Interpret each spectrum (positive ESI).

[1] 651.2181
	237.0551; 7 (C15H9O3+)
	279.0328; 9 (C7H12NaO10+)
	335.0551; 6 (C19H11O6+)
	337.1046; 100 (C18H18NaO5+)
	338.1012; 12 (C16H18O8+•)
	338.1190; 15
	342.0188; 7
	355.2240; 6
	429.5202; 6
	439.0164; 7
	458.3925; 7
	470.0034; 6
	488.4676; 6
	529.0850; 10
Call: Tentative composition C36H36NaO10+. A better scan would help confirm this. Estimated probability 0.53. RT 1.5 min.

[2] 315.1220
	105.0333; 100 (C7H5O+)
	105.0672; 8
	106.0382; 12
	145.0986; 6
	149.0117; 6
	149.0582; 59
	150.0605; 14
	160.9906; 11
	172.9465; 6
	181.0337; 6
	195.0434; 5 (C13H7O2+)
	215.0229; 5
	221.9960; 5
	309.1367; 5
Call: [M+H]+ of C18H18O5; best candidate, uncertain: Diethylene glycol dibenzoate, O=C(OCCOCCOC(=O)c1ccccc1)c1ccccc1. A better scan would help confirm this. Estimated probability 0.67. RT 1.8 min.
Candidates for C18H18O5 [M+H]+, with the chance of each: 0.67 Diethylene glycol dibenzoate, O=C(OCCOCCOC(=O)c1ccccc1)c1ccccc1 | 0.33 other

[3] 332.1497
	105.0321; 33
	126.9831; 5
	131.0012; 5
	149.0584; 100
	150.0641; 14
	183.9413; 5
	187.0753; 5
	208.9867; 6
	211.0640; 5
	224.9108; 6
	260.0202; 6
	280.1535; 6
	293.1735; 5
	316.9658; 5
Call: Composition C18H22NO5+; not identified further. A better scan would help confirm this. RT 2.0 min.

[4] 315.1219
	102.0916; 15
	105.0323; 62
	106.0368; 7
	107.0355; 6
	131.0036; 5
	149.0607; 100 (C9H9O2+)
	150.0611; 17
	151.0646; 8
	162.9872; 6
	164.9973; 5
	165.9618; 6
	189.0639; 5
	210.9942; 5
	263.1323; 7
Call: [M+H]+ of C18H18O5; best candidate, uncertain: Diethylene glycol dibenzoate, O=C(OCCOCCOC(=O)c1ccccc1)c1ccccc1. A better scan would help confirm this. Estimated probability 0.65. RT 2.4 min.
Candidates for C18H18O5 [M+H]+, with the chance of each: 0.65 Diethylene glycol dibenzoate, O=C(OCCOCCOC(=O)c1ccccc1)c1ccccc1 | 0.35 other

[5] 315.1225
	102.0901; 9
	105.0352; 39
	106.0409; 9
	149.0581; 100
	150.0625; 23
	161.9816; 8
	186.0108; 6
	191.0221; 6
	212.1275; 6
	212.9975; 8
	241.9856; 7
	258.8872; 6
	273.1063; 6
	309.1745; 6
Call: Composition C18H19O5+; not identified further. A better scan would help confirm this. Some main peaks are unassigned, so the spectrum may be mixed. RT 2.9 min.

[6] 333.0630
	102.0109; 6
	105.0327; 31 (C7H5O+)
	106.0314; 5 (C3H8NOS+)
	120.9951; 5 (C3H5O3S+)
	149.0594; 100 (C9H9O2+)
	150.0620; 13
	159.9525; 7
	177.1226; 6
	230.9942; 6 (C7H4N4NaO2S+)
	237.0288; 5
	254.1037; 7
	313.2015; 21
	331.2119; 11
	333.0612; 47 (precursor)
Call: [M+Na]+ of C12H14N4O4S; best candidate, uncertain: Sulfadimethoxine, COc1cc(NS(=O)(=O)c2ccc(N)cc2)nc(OC)n1. Likely class: Benzene and substituted derivatives. This ion alone may not settle the call. Estimated probability 0.54. RT 3.8 min.

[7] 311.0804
	92.0493; 9 (C6H6N+)
	108.0442; 42 (C6H6NO+)
	127.0497; 4 (C5H7N2O2+)
	141.0531; 7
	154.0606; 13 (C6H8N3O2+)
	155.0680; 6
	156.0109; 27 (C6H6NO2S+)
	156.0763; 100 (C6H10N3O2+)
	157.0788; 7
	173.0576; 14 (C9H7N3O+•)
	218.0229; 8 (C6H8N3O4S+ (loss of C6H7N))
	230.0787; 7
	245.1025; 14 (C12H13N4O2+ (loss of H2O2S))
	311.0802; 14 (precursor)
Call: Likely Sulfadimethoxine, COc1cc(NS(=O)(=O)c2ccc(N)cc2)nc(OC)n1 (C12H14N4O4S, [M+H]+). Estimated probability 0.78. RT 3.9 min.
Candidates for C12H14N4O4S [M+H]+, with the chance of each: 0.78 Sulfadimethoxine, COc1cc(NS(=O)(=O)c2ccc(N)cc2)nc(OC)n1 | 0.09 sulphamoprine, COc1cc(OC)nc(NS(=O)(=O)c2ccc(N)cc2)n1 | 0.05 Sulfadoxine, COc1ncnc(NS(=O)(=O)c2ccc(N)cc2)c1OC | 0.08 other

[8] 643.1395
	105.0329; 9 (C7H5O+)
	326.0353; 9
	326.9341; 6
	333.0606; 100
	333.1226; 7
	334.0680; 20
	335.0562; 7
	337.1064; 17
	364.9984; 7
	408.0181; 6
	420.0112; 9
	422.9243; 6
	470.9204; 7
	486.8858; 8
Call: Tentative composition C24H28N8NaO8S2+. A better scan would help confirm this. Estimated probability 0.63. RT 3.9 min.

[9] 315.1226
	105.0349; 27
	112.9891; 5
	131.0050; 6
	131.0843; 5
	139.0537; 6 (C11H7+)
	149.0594; 100 (C9H9O2+)
	150.0685; 16 (C9H10O2+•)
	175.9552; 6
	179.0242; 5
	190.9675; 6
	228.1057; 5
	275.1519; 6
	286.9665; 7
	294.9695; 5
Call: Likely Diethylene glycol dibenzoate, O=C(OCCOCCOC(=O)c1ccccc1)c1ccccc1 or a close isomer (C18H18O5, [M+H]+). Estimated probability 0.76. RT 4.3 min.
Candidates for C18H18O5 [M+H]+, with the chance of each: 0.47 Diethylene glycol dibenzoate, O=C(OCCOCCOC(=O)c1ccccc1)c1ccccc1 | 0.53 other

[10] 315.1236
	91.0542; 9 (C7H7+)
	105.0326; 48 (C7H5O+)
	106.0402; 6
	148.0821; 6
	149.0594; 100 (C9H9O2+)
	150.0628; 25
	155.0420; 6
	164.0161; 7
	183.9031; 6
	206.0453; 6
	242.9557; 6
	245.1123; 6
	275.1194; 6
	299.1843; 7
Call: Likely Diethylene glycol dibenzoate, O=C(OCCOCCOC(=O)c1ccccc1)c1ccccc1 or a close isomer (C18H18O5, [M+H]+). Estimated probability 0.85. RT 4.8 min.
Candidates for C18H18O5 [M+H]+, with the chance of each: 0.44 Diethylene glycol dibenzoate, O=C(OCCOCCOC(=O)c1ccccc1)c1ccccc1 | 0.56 other

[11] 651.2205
	216.0336; 8
	240.0918; 6
	246.0621; 6
	301.9619; 7
	337.1045; 100 (C18H18NaO5+)
	338.1077; 41
	391.3588; 8
	402.4779; 8
	419.3452; 7
	436.1124; 7
	444.9301; 9
	490.0243; 7
	497.5476; 8
	602.0220; 7
Call: [2M+Na]+ of C18H18O5; best candidate, uncertain: Diethylene glycol dibenzoate, O=C(OCCOCCOC(=O)c1ccccc1)c1ccccc1. This ion alone may not settle the call. Estimated probability 0.67. RT 4.9 min.

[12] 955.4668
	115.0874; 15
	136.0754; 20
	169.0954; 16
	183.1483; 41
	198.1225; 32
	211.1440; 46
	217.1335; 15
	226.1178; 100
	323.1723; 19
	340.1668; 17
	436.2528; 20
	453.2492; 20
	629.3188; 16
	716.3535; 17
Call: Fragments with one fitting formula: 115.0874 C5H11N2O+. Formula: undetermined. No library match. RT 5.0 min.

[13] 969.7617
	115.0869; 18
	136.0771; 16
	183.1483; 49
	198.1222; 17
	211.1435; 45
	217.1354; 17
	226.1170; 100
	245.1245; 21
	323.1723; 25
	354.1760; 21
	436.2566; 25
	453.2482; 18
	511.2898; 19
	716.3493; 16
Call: Fragments with one fitting formula: 115.0869 C5H11N2O+. Formula: undetermined. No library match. RT 5.0 min.

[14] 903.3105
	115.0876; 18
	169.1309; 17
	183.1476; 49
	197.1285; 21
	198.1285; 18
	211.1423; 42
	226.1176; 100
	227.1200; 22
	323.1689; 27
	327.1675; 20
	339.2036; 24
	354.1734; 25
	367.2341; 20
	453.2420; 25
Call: Formula: undetermined. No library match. RT 5.0 min.

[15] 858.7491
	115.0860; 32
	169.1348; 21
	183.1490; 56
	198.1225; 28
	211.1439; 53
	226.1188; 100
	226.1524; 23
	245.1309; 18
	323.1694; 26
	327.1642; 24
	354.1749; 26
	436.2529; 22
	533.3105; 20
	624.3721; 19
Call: Fragments with one fitting formula: 115.0860 C5H11N2O+. Formula: undetermined. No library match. RT 5.0 min.

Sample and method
Organism or sample type: Homo sapiens
MS platform: maXis
Study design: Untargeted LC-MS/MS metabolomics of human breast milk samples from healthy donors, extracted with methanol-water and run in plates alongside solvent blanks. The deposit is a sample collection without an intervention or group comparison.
Extract: methanol-water (4:1)
Method: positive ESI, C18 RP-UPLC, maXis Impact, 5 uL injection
Clinical group: healthy
Material: breast milk
